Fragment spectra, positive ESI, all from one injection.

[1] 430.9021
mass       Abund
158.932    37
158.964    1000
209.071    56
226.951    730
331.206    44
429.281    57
Reads as inorganic or metal-containing ion. Estimated probability 0.80. RT = 851 s

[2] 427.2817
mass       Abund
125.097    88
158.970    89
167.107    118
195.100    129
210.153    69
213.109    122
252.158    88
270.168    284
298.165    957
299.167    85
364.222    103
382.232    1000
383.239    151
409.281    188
Tentative formulas, best first: C22H39N2O6+ (74% of fragment height). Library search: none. RT = 1221 s

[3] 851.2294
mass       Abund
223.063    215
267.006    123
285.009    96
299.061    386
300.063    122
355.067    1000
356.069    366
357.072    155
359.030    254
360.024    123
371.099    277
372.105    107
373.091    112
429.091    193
Reads as siloxane background ion. Estimated probability 0.95. RT = 842 s

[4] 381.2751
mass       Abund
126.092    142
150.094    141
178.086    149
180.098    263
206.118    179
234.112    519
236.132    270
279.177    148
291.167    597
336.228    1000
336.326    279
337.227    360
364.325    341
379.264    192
Formula: undetermined. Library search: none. RT = 733 s

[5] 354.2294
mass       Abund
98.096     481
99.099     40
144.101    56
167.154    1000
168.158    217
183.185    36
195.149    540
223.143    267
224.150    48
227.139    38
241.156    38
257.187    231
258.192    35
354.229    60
Fragments with one fitting formula: 98.096 C6H12N+. Formula: undetermined. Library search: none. RT = 506 s

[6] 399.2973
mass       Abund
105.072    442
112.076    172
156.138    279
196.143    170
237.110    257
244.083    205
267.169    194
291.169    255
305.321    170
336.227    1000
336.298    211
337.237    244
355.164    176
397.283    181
Formula: undetermined. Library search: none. RT = 727 s

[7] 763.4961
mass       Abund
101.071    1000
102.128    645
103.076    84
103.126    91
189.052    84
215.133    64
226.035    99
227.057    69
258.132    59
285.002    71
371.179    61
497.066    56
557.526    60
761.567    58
Fragments with one fitting formula: 102.128 C6H16N+, 101.071 C4H9N2O+. Formula: undetermined. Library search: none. RT = 803 s

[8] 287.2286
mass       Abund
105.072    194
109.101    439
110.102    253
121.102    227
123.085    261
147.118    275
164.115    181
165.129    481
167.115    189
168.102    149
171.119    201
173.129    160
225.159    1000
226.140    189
Formula: undetermined. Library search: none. RT = 745 s

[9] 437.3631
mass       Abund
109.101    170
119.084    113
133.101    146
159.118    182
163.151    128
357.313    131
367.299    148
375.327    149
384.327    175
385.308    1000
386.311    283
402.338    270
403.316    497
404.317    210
Tentative composition C27H49O4+. Class: Steroids and steroid derivatives. Estimated probability 0.56. RT = 682 s.
Ranked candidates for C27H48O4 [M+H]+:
  0.07 5beta-cholestane-3alpha,7alpha,24,26-tetrol, CC(CO)C(O)CCC(C)C1CCC2C3C(O)CC4CC(O)CCC4(C)C3CCC12C
  0.05 5beta-Cholestane-3alpha,7alpha,25,26-tetrol, CC(CCCC(C)(O)CO)C1CCC2C3C(O)CC4CC(O)CCC4(C)C3CCC12C
  0.05 5alpha-Cholestane-3alpha,7alpha,16alpha,26-tetrol, CC(CO)CCCC(C)C1C(O)CC2C3C(O)CC4CC(O)CCC4(C)C3CCC21C
  0.83 something else

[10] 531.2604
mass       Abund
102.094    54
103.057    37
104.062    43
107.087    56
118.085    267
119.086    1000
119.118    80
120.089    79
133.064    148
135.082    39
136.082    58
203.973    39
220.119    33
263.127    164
Fragments with one fitting formula: 119.118 C5H15N2O+, 118.085 C5H12NO2+, 107.087 C8H11+. Formula: undetermined. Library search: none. RT = 633 s

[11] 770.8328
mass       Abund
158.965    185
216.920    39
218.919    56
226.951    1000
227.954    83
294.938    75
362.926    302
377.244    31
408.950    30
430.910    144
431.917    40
Likely salt cluster ion: C8H13O23S2Na10+. This scan alone may not settle the call. Estimated probability 0.55. RT = 1215 s

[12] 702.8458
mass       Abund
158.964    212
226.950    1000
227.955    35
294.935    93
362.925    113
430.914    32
Likely salt cluster ion: C7H9N2O21Na9K+. Estimated probability 0.57. RT = 1215 s

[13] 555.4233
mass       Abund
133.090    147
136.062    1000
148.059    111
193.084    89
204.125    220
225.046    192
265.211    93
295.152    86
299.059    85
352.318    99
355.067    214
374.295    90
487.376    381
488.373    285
Formula: undetermined. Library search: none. RT = 755 s

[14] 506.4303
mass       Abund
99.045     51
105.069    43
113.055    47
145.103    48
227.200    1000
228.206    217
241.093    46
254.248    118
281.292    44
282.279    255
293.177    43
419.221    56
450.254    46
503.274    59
Tentative formulas, best first: C30H56N3O3+ (55% of fragment height). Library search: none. RT = 816 s

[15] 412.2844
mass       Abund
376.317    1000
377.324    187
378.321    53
Tentative composition C24H39NNaO3+. Another ion of the same compound would help confirm this. Much of the strong signal is not assigned to this ion. RT = 738 s

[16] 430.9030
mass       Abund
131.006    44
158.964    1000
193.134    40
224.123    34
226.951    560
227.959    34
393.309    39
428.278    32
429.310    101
Reads as inorganic or metal-containing ion. Estimated probability 0.80. RT = 1218 s

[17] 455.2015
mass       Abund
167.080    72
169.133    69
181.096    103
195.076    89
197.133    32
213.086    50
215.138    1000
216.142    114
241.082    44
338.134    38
Tentative formulas, best first: C25H31N2O4S+ (91% of fragment height). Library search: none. RT = 513 s

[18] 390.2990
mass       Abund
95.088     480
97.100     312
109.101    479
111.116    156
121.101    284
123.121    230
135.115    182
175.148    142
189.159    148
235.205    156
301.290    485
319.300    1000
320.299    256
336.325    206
Fragments: 319.300 C22H39O+, 301.290 C22H37+, 135.115 C10H15+, 121.101 C9H13+, 109.101 C8H13+, 97.100 C7H13+. Tentative composition C24H40NO3+. Estimated probability 0.85. RT = 737 s

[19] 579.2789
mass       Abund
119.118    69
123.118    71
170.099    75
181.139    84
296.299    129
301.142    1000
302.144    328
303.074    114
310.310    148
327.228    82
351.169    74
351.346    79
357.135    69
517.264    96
Fragments with one fitting formula: 123.118 C9H15+, 119.118 C5H15N2O+. Formula: undetermined. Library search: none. RT = 682 s

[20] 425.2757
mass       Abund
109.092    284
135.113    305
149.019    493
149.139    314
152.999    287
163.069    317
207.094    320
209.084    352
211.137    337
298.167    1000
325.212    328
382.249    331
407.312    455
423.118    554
Fragments with one fitting formula: 149.139 C5H17N4O+. Formula: undetermined. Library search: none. RT = 720 s

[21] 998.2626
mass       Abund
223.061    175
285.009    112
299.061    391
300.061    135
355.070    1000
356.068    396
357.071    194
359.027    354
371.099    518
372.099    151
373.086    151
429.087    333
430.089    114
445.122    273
Reads as siloxane background ion. Estimated probability 0.95. RT = 806 s

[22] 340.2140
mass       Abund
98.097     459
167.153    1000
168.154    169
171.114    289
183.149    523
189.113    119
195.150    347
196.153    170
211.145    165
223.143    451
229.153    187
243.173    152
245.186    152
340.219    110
Fragments with one fitting formula: 98.097 C6H12N+. Formula: undetermined. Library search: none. RT = 495 s

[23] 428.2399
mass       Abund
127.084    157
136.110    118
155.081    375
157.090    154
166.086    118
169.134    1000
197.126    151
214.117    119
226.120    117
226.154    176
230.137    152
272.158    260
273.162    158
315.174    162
Tentative formulas, best first: C20H34N3O7+ (90% of fragment height). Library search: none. RT = 474 s

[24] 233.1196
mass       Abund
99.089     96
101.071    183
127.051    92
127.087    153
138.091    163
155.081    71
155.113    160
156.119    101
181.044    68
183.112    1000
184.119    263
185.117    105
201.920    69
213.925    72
Precursor loses CH4S to 185.117. Formula: undetermined. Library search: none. RT = 524 s

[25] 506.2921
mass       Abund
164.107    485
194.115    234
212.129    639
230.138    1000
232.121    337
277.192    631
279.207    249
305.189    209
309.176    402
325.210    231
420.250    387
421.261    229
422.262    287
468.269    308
Tentative formulas, best first: C31H40NO5+ (92% of fragment height). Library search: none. RT = 492 s

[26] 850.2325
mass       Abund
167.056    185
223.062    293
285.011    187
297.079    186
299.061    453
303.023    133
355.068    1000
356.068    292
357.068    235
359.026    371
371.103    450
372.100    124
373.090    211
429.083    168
Reads as siloxane background ion. Estimated probability 0.95. RT = 808 s

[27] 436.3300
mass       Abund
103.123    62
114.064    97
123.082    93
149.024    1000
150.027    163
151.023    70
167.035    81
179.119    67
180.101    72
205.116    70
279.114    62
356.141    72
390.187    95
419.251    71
Fragments with one fitting formula: 103.123 C5H15N2+. Formula: undetermined. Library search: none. RT = 776 s

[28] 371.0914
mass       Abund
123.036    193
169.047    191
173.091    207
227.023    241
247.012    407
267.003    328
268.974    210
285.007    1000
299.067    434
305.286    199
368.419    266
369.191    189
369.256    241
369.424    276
Formula: undetermined. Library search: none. RT = 723 s

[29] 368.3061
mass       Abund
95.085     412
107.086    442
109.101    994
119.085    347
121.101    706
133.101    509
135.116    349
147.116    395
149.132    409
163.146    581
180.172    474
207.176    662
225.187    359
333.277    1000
Fragments with one fitting formula: 107.086 C8H11+. Formula: undetermined. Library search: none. RT = 701 s

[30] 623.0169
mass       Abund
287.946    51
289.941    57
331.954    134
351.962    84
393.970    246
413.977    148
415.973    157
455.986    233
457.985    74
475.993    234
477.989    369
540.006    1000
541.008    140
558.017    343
Reads as inorganic or metal-containing ion. Estimated probability 0.80. RT = 286 s

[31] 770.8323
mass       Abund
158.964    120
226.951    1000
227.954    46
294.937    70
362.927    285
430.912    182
Likely salt cluster ion: C8H13O23S2Na10+. This scan alone may not settle the call. Estimated probability 0.65. RT = 853 s

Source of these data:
Organism listed for the study: Colostethus panamansis
Acquired on: maXis
Sample: medium: R2A broth; extract: ethyl acetate; setting: dorsal skin
Project: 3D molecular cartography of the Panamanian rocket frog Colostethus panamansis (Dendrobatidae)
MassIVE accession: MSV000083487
